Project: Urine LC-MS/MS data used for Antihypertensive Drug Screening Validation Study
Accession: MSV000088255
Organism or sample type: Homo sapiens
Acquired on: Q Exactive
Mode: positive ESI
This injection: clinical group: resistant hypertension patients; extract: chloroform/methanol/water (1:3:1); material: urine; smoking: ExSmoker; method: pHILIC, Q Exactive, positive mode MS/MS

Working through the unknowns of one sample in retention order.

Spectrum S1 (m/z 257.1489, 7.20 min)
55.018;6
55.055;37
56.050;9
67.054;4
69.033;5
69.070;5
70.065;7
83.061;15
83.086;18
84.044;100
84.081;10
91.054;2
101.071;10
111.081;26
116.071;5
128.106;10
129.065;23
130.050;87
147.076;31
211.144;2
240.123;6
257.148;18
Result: By mass alone: 147.076 C5H11N2O3+, 130.050 C5H8NO3+, 111.081 C7H11O+, 101.071 C4H9N2O+, 84.081 C5H10N+, 84.044 C4H6NO+, 83.086 C6H11+, 83.061 C4H7N2+, 70.065 C4H8N+, 69.033 C4H5O+, 56.050 C3H6N+, 55.055 C4H7+, 55.018 C3H3O+. Commonly read as 84.044 (glutamate or glutamine fragment), though other structures fit.

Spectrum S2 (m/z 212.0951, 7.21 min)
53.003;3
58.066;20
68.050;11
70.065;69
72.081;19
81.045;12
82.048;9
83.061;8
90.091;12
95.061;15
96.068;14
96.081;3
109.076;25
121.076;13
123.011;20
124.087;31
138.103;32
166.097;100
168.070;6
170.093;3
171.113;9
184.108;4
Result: By mass alone: 138.103 C7H12N3+, 124.087 C6H10N3+, 121.076 C7H9N2+, 109.076 C6H9N2+, 95.061 C5H7N2+, 90.091 C4H12NO+, 83.061 C4H7N2+, 81.045 C4H5N2+, 72.081 C4H10N+, 70.065 C4H8N+, 68.050 C4H6N+, 58.066 C3H8N+. Commonly read as 70.065 (proline immonium), though other structures fit.

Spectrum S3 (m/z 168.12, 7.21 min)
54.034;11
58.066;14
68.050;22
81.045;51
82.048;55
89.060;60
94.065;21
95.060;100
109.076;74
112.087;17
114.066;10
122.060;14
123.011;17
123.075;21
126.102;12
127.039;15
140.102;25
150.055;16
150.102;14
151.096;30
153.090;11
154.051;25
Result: No annotation.

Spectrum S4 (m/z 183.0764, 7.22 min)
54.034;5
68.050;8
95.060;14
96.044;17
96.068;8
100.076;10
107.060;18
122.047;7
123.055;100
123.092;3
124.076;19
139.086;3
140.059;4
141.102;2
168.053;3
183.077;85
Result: By mass alone: 107.060 C6H7N2+, 100.076 C5H10NO+, 96.044 C5H6NO+, 95.060 C5H7N2+, 68.050 C4H6N+.

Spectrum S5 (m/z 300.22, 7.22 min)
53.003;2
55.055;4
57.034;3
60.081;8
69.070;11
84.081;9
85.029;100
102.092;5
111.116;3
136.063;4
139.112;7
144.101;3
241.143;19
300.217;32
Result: By mass alone: 85.029 C4H5O2+, 84.081 C5H10N+, 69.070 C5H9+, 60.081 C3H10N+. Commonly read as 85.029 (the acylcarnitine marker), though other structures fit.

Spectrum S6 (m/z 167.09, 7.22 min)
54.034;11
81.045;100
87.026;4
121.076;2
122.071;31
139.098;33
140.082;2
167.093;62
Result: By mass alone: 54.034 C3H4N+.

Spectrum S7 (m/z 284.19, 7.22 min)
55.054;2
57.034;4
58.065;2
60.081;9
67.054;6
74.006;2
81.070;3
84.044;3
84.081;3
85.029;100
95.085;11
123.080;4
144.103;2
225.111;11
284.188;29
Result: By mass alone: 95.085 C7H11+, 67.054 C5H7+, 60.081 C3H10N+.

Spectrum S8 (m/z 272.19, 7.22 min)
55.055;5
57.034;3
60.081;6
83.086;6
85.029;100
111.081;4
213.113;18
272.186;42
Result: By mass alone: 83.086 C6H11+, 60.081 C3H10N+, 55.055 C4H7+.
